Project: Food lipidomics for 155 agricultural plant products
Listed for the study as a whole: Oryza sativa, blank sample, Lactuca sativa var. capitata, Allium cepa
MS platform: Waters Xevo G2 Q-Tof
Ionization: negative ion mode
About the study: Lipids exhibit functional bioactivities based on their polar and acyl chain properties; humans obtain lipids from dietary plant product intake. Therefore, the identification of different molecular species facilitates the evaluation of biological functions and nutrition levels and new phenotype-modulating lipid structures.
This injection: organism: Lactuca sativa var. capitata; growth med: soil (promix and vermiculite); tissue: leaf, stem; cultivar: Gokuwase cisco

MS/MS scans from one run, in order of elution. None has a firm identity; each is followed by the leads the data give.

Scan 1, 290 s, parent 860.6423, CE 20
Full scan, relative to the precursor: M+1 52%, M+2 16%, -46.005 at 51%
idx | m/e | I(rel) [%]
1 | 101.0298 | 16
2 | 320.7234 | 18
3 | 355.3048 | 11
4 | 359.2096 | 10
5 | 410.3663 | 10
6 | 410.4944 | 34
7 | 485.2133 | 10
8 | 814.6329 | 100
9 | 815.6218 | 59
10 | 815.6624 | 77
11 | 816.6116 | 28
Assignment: Tentative composition C47H91NO10P-. Estimated probability 0.50.
Peak assignments: m/z 410.3663 C25H48NO3- | m/z 814.6329 C46H89NO8P- (CH2O2 lost) | m/z 815.6218 C46H88O9P- (CH3NO lost) | m/z 816.6116 C45H87NO9P- (C2H4O lost)

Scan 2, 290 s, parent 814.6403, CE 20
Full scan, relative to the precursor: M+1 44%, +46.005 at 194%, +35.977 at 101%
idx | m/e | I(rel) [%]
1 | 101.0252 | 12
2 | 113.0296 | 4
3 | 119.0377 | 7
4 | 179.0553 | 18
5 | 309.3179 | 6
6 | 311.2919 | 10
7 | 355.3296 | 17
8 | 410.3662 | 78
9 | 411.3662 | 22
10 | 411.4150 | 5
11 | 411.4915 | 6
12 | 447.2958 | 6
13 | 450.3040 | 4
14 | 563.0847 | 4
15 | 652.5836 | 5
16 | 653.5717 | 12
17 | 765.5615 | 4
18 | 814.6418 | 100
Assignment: A weak lead: HexCer 40:1;O4, C46H89NO10, [M-H]-. Estimated probability 0.61.
Peak assignments: m/z 101.0252 C4H5O3- | m/z 179.0553 C6H11O6- | m/z 309.3179 C21H41O- | m/z 410.3662 C25H48NO3- | m/z 447.2958 C23H43O8- | m/z 450.3040 C22H44NO8- | m/z 652.5836 C40H78NO5- | m/z 653.5717 C40H77O6- | m/z 814.6418 precursor

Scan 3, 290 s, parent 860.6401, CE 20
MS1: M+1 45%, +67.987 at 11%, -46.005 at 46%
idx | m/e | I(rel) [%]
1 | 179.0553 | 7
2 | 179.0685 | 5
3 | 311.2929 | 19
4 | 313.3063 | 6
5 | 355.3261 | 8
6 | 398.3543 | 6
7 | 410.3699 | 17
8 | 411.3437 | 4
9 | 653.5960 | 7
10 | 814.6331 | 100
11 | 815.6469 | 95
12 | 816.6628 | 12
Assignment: Composition C47H90NO12-; not identified further. This scan alone may not settle the call.

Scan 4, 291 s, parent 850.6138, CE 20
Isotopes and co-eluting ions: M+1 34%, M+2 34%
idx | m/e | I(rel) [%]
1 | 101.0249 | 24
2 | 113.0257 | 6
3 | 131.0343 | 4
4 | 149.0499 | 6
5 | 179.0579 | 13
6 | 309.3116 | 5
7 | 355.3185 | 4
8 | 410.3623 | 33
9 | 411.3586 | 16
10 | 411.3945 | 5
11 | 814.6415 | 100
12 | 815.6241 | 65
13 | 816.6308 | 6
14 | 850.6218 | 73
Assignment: [M+Cl]- of HexCer 40:1;O4, C46H89NO10. This scan alone may not settle the call. Estimated probability 0.91.
Peak assignments: m/z 101.0249 C4H5O3- | m/z 131.0343 C5H7O4- | m/z 179.0579 C9H9NO3-• | m/z 410.3623 C25H48NO3- | m/z 814.6415 C46H88NO10- (HCl lost) | m/z 850.6218 precursor

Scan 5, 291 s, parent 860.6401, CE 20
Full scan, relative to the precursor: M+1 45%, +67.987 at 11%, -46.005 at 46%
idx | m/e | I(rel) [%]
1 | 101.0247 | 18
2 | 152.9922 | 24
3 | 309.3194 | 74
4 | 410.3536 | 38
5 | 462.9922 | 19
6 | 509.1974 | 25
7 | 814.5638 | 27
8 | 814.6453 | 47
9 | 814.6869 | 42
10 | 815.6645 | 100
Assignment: Composition C47H90NO12-; not identified further. This scan alone may not settle the call. Much of the strong signal is not assigned to this ion.

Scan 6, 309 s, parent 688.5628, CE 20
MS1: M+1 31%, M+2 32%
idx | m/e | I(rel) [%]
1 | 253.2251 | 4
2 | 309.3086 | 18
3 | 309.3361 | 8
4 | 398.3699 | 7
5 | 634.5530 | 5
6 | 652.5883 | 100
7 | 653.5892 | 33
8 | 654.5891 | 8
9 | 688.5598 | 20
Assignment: A weak lead: Cer 40:1;O4, C40H79NO5, [M+Cl]-. Another ion of the same compound would help confirm this. Estimated probability 0.65.
Peak assignments: m/z 634.5530 C37H77ClNO4- (C3H2O lost) | m/z 652.5883 C40H78NO5- (HCl lost) | m/z 688.5598 precursor

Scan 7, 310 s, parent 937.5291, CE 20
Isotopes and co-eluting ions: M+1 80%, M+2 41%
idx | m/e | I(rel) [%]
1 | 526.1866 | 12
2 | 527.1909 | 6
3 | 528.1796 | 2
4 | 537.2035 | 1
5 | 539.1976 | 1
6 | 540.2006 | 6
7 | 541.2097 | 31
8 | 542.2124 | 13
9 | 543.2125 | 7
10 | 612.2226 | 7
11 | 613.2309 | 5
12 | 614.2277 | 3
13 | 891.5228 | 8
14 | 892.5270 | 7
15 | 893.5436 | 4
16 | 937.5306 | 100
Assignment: Precursor loses CO2 to 893.5436, CH2O2 to 891.5228. No confident formula. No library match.

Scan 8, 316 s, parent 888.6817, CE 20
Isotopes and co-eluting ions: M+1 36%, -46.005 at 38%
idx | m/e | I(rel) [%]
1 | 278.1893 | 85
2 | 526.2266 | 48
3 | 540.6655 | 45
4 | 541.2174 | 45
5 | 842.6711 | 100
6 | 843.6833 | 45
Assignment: Tentative composition C49H94NO12-. Estimated probability 0.72.
Peak assignments: m/z 842.6711 C48H92NO10- (CH2O2 lost)

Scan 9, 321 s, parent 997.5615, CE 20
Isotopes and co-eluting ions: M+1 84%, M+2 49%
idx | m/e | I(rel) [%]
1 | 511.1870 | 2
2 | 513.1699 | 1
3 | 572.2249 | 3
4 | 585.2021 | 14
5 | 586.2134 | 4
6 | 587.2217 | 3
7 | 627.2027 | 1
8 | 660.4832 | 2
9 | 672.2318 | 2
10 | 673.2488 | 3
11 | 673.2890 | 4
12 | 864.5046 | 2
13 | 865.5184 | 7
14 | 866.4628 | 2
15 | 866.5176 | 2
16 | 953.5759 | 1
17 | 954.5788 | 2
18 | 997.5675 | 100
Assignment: Precursor loses CO2 to 953.5759, C5H8O4 to 865.5184. No confident formula. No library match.

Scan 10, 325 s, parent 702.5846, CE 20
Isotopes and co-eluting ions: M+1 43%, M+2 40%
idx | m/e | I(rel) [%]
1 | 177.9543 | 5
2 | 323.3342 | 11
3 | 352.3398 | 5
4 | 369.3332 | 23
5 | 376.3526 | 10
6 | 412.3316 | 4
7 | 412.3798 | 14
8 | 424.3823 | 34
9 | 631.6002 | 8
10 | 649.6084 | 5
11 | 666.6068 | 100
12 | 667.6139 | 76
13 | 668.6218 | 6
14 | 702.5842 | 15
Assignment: A weak lead: Cer 41:1;O4, C41H81NO5, [M+Cl]-. Another ion of the same compound would help confirm this. Estimated probability 0.59.
Peak assignments: m/z 323.3342 C22H43O- | m/z 412.3798 C25H50NO3- | m/z 424.3823 C26H50NO3- | m/z 666.6068 C41H80NO5- (HCl lost) | m/z 702.5842 precursor

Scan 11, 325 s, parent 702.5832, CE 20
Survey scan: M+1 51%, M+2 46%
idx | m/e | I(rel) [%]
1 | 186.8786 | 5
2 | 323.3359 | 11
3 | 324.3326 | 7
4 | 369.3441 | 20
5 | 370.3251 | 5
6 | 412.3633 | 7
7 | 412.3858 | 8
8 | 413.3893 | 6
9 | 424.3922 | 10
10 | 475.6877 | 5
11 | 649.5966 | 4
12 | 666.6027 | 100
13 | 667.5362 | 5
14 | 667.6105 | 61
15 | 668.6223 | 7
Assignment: A weak lead: Cer 41:1;O4, C41H81NO5, [M+Cl]-. Another ion of the same compound would help confirm this. Estimated probability 0.65.
Peak assignments: m/z 370.3251 C23H45ClN- | m/z 413.3893 C27H54Cl- | m/z 666.6027 C41H80NO5- (HCl lost)

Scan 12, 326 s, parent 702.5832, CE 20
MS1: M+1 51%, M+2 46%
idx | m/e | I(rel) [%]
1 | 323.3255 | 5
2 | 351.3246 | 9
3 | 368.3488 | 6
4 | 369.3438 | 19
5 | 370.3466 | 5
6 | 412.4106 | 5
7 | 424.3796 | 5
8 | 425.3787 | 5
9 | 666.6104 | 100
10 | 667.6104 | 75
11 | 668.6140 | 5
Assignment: Tentative composition C41H81ClNO5-. Another ion of the same compound would help confirm this.

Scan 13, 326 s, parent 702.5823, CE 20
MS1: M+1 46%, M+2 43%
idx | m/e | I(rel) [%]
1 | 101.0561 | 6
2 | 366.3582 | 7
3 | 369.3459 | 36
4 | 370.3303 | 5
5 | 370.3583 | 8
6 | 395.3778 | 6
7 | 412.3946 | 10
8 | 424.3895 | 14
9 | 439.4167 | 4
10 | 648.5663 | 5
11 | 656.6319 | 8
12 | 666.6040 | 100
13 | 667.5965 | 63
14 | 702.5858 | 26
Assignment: A weak lead: Cer 41:1;O4, C41H81NO5, [M+Cl]-. Another ion of the same compound would help confirm this. Estimated probability 0.52.
Peak assignments: m/z 370.3303 C22H44NO3- | m/z 439.4167 C28H55O3- | m/z 648.5663 C38H79ClNO4- (C3H2O lost) | m/z 666.6040 C41H80NO5- (HCl lost) | m/z 702.5858 precursor

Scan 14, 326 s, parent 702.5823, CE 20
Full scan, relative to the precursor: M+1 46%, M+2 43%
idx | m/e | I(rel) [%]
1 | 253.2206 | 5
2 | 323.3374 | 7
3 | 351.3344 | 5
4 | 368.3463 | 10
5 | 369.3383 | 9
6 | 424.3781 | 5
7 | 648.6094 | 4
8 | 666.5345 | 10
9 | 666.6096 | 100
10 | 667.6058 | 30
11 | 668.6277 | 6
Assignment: Composition C41H81ClNO5-; not identified further. Another ion of the same compound would help confirm this.

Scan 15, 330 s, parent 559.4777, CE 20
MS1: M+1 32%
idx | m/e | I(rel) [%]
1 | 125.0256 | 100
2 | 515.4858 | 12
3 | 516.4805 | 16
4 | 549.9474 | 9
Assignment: Composition C36H63O4-; not identified further. This scan alone may not settle the call.

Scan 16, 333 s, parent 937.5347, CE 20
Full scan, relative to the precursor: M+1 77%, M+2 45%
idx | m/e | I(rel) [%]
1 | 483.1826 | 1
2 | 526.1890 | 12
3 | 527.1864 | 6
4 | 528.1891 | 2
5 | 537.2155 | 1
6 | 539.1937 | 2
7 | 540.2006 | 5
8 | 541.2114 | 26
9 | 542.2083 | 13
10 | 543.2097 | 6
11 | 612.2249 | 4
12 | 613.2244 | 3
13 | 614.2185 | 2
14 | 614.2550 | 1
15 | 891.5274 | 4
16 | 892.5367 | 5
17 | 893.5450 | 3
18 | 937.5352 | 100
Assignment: Precursor loses CO2 to 893.5450, CH2O2 to 891.5274. No confident formula. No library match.

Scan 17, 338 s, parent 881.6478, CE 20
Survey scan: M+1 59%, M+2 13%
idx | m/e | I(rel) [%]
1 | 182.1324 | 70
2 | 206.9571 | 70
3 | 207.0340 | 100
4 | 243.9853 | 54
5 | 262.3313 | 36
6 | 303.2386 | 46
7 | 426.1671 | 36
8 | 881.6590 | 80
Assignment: Tentative composition C54H89O9-. This scan alone may not settle the call.

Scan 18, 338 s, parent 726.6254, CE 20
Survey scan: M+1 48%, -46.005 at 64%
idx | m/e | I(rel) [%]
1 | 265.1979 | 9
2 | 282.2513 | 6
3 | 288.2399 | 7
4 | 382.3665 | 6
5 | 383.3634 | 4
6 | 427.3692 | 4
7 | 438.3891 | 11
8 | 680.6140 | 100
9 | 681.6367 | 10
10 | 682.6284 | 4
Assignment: Composition C43H84NO7-; not identified further. This scan alone may not settle the call.

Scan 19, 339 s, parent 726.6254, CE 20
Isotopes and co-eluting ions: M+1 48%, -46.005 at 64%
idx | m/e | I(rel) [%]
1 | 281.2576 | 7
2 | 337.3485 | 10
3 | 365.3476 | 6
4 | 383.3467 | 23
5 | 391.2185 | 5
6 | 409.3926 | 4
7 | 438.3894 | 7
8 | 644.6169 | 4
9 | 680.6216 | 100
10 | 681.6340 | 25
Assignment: Composition C43H84NO7-; not identified further. This scan alone may not settle the call. Estimated probability 0.97.
Peak assignments: m/z 337.3485 C23H45O- | m/z 644.6169 C39H82NO5- (C4H2O2 lost) | m/z 680.6216 C42H82NO5- (CH2O2 lost)

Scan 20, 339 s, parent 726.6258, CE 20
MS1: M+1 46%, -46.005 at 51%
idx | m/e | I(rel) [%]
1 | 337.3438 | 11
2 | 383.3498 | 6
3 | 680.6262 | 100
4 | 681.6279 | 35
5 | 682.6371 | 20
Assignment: Composition C43H84NO7-; not identified further. This scan alone may not settle the call.

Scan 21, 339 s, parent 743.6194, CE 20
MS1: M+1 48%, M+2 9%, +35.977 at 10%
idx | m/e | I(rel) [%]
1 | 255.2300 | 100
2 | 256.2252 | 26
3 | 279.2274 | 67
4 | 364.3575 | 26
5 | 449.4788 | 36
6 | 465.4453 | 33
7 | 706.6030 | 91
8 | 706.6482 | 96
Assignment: Tentative composition C47H83O6-. Much of the strong signal is not assigned to this ion.

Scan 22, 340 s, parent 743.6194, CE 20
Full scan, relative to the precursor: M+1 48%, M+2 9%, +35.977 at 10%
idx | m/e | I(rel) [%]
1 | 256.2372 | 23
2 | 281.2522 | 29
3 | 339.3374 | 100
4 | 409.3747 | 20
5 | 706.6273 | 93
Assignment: Tentative composition C47H83O6-. This scan alone may not settle the call. Much of the strong signal is not assigned to this ion.

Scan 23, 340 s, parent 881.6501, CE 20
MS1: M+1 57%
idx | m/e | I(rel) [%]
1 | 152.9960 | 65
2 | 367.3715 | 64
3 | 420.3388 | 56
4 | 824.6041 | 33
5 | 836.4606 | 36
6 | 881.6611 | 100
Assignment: Tentative composition C54H89O9-. This scan alone may not settle the call.

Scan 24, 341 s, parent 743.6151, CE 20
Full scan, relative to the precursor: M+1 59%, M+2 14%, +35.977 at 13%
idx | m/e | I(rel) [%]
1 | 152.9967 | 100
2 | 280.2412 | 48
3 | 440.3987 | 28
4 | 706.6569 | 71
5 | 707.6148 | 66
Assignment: Tentative composition C47H83O6-. This scan alone may not settle the call. Much of the strong signal is not assigned to this ion.

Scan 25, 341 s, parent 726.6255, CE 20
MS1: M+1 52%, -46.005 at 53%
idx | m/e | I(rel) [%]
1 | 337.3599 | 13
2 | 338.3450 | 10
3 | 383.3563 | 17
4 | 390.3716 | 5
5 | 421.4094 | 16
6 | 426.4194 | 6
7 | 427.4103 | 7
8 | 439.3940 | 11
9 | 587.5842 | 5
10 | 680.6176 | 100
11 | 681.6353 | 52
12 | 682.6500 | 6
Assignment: Composition C43H84NO7-; not identified further. This scan alone may not settle the call. Estimated probability 0.97.
Peak assignments: m/z 338.3450 C22H44NO- | m/z 383.3563 C27H45N-• | m/z 390.3716 C26H48NO- | m/z 680.6176 C42H82NO5- (CH2O2 lost)
